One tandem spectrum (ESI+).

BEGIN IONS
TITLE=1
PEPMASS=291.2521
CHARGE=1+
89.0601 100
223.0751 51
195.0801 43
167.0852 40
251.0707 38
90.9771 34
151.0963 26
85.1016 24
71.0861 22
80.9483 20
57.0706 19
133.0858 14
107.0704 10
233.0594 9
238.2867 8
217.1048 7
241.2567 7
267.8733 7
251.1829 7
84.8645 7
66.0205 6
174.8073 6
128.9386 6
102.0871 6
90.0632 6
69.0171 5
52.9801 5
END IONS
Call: [M+H]+ of C16H34O4; probably 2-[2-(2-decoxyethoxy)ethoxy]ethanol, CCCCCCCCCCOCCOCCOCCO or a near isomer. Some main peaks are unassigned, so the spectrum may be mixed. It comes off at 320 s.

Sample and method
Species: Homo sapiens
Acquired on: Q Exactive
Material: blood plasma
Dataset: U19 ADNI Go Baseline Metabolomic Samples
